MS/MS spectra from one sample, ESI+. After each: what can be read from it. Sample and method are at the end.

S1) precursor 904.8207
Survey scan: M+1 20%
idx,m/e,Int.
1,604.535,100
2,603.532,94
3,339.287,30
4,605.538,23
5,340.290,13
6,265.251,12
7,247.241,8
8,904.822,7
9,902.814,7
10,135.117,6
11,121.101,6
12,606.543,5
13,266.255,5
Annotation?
Ion formula C57H108NO6+; adduct and structure open. Likely class: Glycerolipids. What was isolated is the M+2 isotope of that ion. Confidence 0.95. Retention 9.1 min. Collision energy 20.

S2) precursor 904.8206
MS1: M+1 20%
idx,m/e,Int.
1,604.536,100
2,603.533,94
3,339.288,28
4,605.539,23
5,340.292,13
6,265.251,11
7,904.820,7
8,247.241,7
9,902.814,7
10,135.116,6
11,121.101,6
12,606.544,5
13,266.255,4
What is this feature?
Ion formula C57H108NO6+; adduct and structure open. Likely class: Glycerolipids. What was isolated is the M+2 isotope of that ion. Confidence 0.95. Retention 9.1 min. Collision energy 20.

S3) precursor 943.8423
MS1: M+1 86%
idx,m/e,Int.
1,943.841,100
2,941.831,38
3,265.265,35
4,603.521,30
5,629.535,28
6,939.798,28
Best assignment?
Ion formula C59H111N2O6+; adduct and structure open. Another ion of the same compound would help confirm this. Confidence 0.98. Retention 9.2 min. Collision energy 20.
Fragment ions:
m/z 265.265 C17H33N2+
m/z 943.841 C59H111N2O6+ precursor

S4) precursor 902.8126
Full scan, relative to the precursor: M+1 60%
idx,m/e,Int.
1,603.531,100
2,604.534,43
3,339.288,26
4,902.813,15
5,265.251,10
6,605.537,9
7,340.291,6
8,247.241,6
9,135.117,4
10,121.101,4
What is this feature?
Ion formula C57H108NO6+; adduct and structure open. Retention 9.2 min. Collision energy 20.

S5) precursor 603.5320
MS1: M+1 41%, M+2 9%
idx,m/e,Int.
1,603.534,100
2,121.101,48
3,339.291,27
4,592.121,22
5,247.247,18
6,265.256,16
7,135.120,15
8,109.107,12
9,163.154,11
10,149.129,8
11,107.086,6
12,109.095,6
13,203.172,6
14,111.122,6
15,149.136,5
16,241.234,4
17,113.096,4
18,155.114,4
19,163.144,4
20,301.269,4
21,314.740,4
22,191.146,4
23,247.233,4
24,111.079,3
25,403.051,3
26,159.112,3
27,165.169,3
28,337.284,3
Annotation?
Tentative composition C39H71O4+. Retention 9.1 min. Collision energy 20.

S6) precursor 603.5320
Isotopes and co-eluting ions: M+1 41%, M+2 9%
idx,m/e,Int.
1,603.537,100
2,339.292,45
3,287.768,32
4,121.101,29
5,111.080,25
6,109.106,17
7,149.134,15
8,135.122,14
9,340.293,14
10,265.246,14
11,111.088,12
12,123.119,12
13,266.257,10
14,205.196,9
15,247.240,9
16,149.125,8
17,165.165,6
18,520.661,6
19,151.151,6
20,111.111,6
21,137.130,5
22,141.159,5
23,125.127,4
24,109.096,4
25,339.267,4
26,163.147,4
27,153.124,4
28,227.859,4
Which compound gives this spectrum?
Tentative composition C39H71O4+. Retention 9.1 min. Collision energy 20.

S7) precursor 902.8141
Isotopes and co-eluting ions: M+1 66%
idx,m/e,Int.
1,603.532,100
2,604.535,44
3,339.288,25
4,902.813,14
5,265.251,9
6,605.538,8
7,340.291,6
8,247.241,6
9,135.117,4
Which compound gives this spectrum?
Ion formula C57H108NO6+; adduct and structure open. Retention 9.1 min. Collision energy 20.

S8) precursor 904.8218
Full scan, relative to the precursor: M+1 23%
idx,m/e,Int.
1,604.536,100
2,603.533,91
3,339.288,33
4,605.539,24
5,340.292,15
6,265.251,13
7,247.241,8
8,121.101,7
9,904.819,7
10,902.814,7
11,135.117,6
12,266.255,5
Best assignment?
Ion formula C57H110NO6+; adduct and structure open. Likely class: Glycerolipids. This scan alone may not settle the call. Confidence 0.96. Retention 9.2 min. Collision energy 20.
Fragment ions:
m/z 121.101 C9H13+
m/z 135.117 C10H15+
m/z 247.241 C18H31+
m/z 603.533 C39H71O4+
m/z 604.536 C38H70NO4+

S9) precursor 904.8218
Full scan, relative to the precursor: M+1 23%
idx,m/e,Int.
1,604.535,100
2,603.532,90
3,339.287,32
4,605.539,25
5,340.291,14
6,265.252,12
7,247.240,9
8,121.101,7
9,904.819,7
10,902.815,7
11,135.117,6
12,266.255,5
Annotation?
Ion formula C57H110NO6+; adduct and structure open. Likely class: Glycerolipids. This scan alone may not settle the call. Confidence 0.97. Retention 9.2 min. Collision energy 20.
Fragment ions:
m/z 121.101 C9H13+
m/z 135.117 C10H15+
m/z 265.252 C18H33O+
m/z 603.532 C39H71O4+
m/z 604.535 C38H70NO4+

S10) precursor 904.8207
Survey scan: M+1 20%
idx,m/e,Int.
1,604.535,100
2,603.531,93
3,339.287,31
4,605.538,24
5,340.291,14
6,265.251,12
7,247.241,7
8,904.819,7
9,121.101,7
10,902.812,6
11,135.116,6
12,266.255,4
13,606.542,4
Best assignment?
Ion formula C57H108NO6+; adduct and structure open. Likely class: Glycerolipids. What was isolated is the M+2 isotope of that ion. Confidence 0.95. Retention 9.1 min. Collision energy 20.

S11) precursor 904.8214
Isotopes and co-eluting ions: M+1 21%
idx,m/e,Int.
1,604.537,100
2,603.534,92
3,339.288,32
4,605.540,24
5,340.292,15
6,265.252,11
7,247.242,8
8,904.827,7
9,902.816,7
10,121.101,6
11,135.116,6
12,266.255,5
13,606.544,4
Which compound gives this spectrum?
Ion formula C57H110NO6+; adduct and structure open. Likely class: Glycerolipids. This scan alone may not settle the call. Confidence 0.92. Retention 9.2 min. Collision energy 20.
Fragment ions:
m/z 121.101 C9H13+
m/z 135.116 C10H15+
m/z 247.242 C18H31+
m/z 265.252 C18H33O+
m/z 339.288 C21H39O3+
m/z 603.534 C39H71O4+
m/z 604.537 C38H70NO4+
m/z 904.827 C57H110NO6+ precursor

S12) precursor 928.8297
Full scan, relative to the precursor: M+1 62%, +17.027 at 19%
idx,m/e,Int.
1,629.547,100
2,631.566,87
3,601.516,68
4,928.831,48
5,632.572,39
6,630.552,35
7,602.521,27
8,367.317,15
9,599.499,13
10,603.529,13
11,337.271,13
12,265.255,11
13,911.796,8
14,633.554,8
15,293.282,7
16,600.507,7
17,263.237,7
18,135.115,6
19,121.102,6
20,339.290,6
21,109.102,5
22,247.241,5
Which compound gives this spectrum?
Ion formula C59H110NO6+; adduct and structure open. Likely class: Glycerolipids. This scan alone may not settle the call. Confidence 0.95. Retention 9.1 min. Collision energy 20.
Fragment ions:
m/z 109.102 C8H13+
m/z 121.102 C9H13+
m/z 263.237 C18H31O+
m/z 265.255 C18H33O+
m/z 339.290 C21H39O3+
m/z 600.507 C38H66NO4+
m/z 631.566 C41H75O4+
m/z 633.554 C40H73O5+
m/z 928.831 C59H110NO6+ precursor

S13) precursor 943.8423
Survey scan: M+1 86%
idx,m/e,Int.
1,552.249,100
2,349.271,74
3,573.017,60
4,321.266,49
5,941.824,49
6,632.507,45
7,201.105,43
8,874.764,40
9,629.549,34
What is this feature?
Ion formula C59H111N2O6+; adduct and structure open. Another ion of the same compound would help confirm this. Retention 9.2 min. Collision energy 20.

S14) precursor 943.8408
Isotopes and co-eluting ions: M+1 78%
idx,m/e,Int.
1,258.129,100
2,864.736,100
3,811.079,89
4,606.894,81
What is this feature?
Ion formula C59H111N2O6+; adduct and structure open. Another ion of the same compound would help confirm this. Some main peaks are unassigned, so the spectrum may be mixed. Retention 9.2 min. Collision energy 20.

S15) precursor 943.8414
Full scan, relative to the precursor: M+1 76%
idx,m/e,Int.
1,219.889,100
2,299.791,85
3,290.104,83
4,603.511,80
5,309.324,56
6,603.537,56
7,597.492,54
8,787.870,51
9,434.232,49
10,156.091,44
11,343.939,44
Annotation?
Ion formula C59H111N2O6+; adduct and structure open. Another ion of the same compound would help confirm this. Retention 9.1 min. Collision energy 20.

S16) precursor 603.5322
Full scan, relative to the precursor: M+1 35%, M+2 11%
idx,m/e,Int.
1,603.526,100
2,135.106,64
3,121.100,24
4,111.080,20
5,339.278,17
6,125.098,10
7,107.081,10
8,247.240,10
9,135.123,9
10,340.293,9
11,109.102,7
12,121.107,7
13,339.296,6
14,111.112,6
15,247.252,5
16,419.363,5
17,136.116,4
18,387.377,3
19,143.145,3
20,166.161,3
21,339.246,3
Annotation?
Fragments with one fitting formula: 125.098 C8H13O+, 109.102 C8H13+, 107.081 C3H11N2O2+. Retention 9.1 min. Collision energy 20.

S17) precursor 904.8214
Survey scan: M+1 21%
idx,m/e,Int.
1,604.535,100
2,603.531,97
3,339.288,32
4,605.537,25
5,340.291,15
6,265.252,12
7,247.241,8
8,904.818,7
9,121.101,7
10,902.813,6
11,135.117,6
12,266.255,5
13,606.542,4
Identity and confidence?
Ion formula C57H110NO6+; adduct and structure open. This scan alone may not settle the call. Retention 9.2 min. Collision energy 20.

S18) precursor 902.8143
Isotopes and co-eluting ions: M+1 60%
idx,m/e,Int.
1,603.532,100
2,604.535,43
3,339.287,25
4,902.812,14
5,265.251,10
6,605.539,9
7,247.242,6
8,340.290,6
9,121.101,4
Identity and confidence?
Ion formula C57H108NO6+; adduct and structure open. This scan alone may not settle the call. Retention 9.2 min. Collision energy 20.

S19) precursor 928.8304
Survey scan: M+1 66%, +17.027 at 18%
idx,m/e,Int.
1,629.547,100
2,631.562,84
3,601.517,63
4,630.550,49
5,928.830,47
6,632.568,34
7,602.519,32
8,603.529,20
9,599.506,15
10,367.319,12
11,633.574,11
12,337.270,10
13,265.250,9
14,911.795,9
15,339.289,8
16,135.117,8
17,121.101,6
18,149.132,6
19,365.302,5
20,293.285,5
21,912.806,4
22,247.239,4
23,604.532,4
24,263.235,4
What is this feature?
Ion formula C59H110NO6+; adduct and structure open. Likely class: Glycerolipids. Confidence 0.99. Retention 9.2 min. Collision energy 20.
Fragment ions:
m/z 121.101 C9H13+
m/z 135.117 C10H15+
m/z 149.132 C11H17+
m/z 293.285 C20H37O+
m/z 339.289 C21H39O3+
m/z 367.319 C23H43O3+
m/z 599.506 C39H67O4+
m/z 601.517 C39H69O4+
m/z 602.519 C38H68NO4+
m/z 912.806 C58H106NO6+ loss of CH4
m/z 928.830 C59H110NO6+ precursor

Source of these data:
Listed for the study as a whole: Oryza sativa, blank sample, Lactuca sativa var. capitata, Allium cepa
Instrument: Waters Xevo G2 Q-Tof
This injection: tissue: flower bud, flower; organism: Glehnia littoralis
Data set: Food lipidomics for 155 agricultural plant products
